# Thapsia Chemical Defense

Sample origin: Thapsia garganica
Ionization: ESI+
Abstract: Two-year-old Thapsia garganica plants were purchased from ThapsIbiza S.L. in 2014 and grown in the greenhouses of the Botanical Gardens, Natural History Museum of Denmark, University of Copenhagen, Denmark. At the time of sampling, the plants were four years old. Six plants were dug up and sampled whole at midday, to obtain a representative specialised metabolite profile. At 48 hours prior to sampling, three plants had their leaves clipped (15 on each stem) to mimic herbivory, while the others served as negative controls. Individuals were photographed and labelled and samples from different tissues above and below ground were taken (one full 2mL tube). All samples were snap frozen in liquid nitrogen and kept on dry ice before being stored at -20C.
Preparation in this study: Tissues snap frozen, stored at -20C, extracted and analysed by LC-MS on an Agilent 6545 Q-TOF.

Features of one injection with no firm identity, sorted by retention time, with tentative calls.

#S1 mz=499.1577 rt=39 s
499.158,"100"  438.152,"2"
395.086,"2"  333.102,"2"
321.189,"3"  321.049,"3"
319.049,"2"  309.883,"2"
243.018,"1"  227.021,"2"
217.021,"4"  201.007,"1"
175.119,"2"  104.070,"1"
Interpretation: Ion formula probably C21H32KO11+. Another ion of the same compound would help confirm this.

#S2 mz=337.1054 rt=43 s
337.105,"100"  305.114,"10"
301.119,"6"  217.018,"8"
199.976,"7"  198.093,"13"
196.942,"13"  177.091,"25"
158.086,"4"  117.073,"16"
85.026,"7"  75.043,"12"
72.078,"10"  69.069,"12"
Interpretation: Fragments with one fitting formula: 75.043 C3H7O2+, 69.069 C5H9+. No formula scored well. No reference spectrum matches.

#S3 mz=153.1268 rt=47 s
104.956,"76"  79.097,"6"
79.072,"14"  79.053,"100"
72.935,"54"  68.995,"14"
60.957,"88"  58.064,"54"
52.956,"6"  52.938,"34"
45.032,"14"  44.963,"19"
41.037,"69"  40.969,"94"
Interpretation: Ion formula probably C10H17O+. Much of the strong signal is not assigned to this ion.

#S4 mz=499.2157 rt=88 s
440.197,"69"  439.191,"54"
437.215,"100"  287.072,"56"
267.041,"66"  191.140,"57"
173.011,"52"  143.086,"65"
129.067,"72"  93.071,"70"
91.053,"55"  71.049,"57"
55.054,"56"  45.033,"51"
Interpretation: Fragments with one fitting formula: 143.086 C11H11+, 93.071 C7H9+, 91.053 C7H7+, 55.054 C4H7+, 45.033 C2H5O+. Possible markers: 91.053 (benzyl or tropylium). No formula scored well. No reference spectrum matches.

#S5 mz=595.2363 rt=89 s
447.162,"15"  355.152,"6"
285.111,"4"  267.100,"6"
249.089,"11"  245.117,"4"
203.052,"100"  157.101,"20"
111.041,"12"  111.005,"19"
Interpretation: C27H40NaO13+; most likely C27H40O13 as [M+Na]+. No structure assigned. Confidence 0.85.
Fragment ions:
- 447.162: C21H28NaO9+
- 355.152: C19H24NaO5+
- 249.089: C15H14NaO2+
- 203.052: C6H12NaO6+
- 157.101: C12H13+
- 111.041: C4H8NaO2+
- 111.005: C3H4NaO3+

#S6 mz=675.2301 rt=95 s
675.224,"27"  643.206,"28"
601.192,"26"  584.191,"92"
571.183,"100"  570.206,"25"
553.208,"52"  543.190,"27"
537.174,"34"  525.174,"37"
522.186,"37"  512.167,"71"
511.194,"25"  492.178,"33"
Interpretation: Precursor loses CH4O to 643.206, C5H8O4 to 543.190. No formula scored well. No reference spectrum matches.

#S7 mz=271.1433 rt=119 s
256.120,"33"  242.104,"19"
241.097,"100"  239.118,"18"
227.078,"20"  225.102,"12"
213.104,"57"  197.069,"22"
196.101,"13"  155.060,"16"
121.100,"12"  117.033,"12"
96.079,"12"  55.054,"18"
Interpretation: C16H19N2O2+; most likely C16H18N2O2 as [M+H]+. No structure assigned. This scan alone may not settle the call. Confidence 0.83.
Fragment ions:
- 256.120: C15H16N2O2+•
- 242.104: C14H14N2O2+•
- 241.097: C14H13N2O2+
- 239.118: C15H15N2O+
- 225.102: C14H13N2O+
- 197.069: C12H9N2O+
- 155.060: C10H7N2+
- 121.100: C9H13+
- 117.033: C8H5O+
- 55.054: C4H7+

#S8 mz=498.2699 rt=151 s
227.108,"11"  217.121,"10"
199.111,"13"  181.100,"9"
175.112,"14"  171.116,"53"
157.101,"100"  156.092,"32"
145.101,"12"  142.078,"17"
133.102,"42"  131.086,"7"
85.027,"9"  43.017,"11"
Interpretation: Ion formula probably C25H40NO9+. Confidence 0.78.
Fragment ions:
- 227.108: C15H15O2+
- 217.121: C14H17O2+
- 199.111: C14H15O+
- 181.100: C14H13+
- 175.112: C12H15O+
- 171.116: C13H15+
- 157.101: C12H13+
- 156.092: C12H12+•
- 145.101: C11H13+
- 142.078: C11H10+•
- 133.102: C10H13+
- 131.086: C10H11+
- 85.027: C4H5O2+
- 43.017: C2H3O+

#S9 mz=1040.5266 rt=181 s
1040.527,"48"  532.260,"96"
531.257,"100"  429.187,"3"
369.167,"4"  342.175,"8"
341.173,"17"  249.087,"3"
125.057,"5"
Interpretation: Ion formula C54H80NaO18+; adduct and structure open. The selected precursor is its M+1 isotope peak.

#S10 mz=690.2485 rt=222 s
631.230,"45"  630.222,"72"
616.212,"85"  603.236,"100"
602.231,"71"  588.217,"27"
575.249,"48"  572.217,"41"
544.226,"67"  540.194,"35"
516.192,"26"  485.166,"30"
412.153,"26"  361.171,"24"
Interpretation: No formula scored well. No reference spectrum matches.

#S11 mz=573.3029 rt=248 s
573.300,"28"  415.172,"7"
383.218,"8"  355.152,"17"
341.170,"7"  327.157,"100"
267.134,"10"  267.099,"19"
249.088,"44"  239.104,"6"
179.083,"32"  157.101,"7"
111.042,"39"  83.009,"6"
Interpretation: Fragments with one fitting formula: 157.101 C12H13+. Candidate ion formulas, none certain: C30H46NaO9+ 0.15. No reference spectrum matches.

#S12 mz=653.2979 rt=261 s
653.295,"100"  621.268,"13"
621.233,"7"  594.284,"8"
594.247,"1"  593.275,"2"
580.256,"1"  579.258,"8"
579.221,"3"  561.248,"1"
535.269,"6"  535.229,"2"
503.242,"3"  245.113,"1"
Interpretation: C37H41N4O7+; most likely C37H40N4O7 as [M+H]+. No structure assigned. Likely class: Tetrapyrroles and derivatives. Confidence 0.84.
Fragment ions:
- 653.295: precursor
- 621.268: C36H37N4O6+
- 594.247: C36H36NO7+
- 593.275: C35H37N4O5+
- 579.258: C34H35N4O5+
- 579.221: C33H31N4O6+
- 561.248: C34H33N4O4+
- 245.113: C10H17N2O5+

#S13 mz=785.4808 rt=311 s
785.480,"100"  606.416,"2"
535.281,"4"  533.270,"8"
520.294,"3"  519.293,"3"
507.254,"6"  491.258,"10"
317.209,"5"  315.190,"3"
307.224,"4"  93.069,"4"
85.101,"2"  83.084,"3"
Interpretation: Fragments with one fitting formula: 85.101 C6H13+. No formula scored well. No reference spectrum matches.

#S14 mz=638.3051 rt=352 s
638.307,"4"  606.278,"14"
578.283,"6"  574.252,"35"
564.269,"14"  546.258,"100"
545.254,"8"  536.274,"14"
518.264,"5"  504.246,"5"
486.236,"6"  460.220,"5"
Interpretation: Ion formula probably C37H41N4O6+. The selected precursor is its M+1 isotope peak. Confidence 0.67.

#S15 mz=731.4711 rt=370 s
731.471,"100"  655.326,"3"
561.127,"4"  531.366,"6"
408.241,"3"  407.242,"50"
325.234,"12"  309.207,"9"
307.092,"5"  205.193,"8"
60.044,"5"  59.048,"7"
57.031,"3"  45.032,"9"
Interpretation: Fragments with one fitting formula: 60.044 C2H6NO+, 45.032 C2H5O+. No formula scored well. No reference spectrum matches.

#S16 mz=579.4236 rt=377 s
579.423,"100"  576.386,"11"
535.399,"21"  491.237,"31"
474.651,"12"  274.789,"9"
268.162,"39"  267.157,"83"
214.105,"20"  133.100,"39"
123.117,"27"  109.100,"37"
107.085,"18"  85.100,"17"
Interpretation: Fragments with one fitting formula: 123.117 C9H15+, 107.085 C8H11+. No formula scored well. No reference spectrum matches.

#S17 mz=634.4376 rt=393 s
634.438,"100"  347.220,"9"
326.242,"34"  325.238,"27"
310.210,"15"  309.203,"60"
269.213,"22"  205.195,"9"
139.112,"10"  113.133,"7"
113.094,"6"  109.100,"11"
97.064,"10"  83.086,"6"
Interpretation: Fragments with one fitting formula: 113.133 C8H17+, 83.086 C6H11+. No formula scored well. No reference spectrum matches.
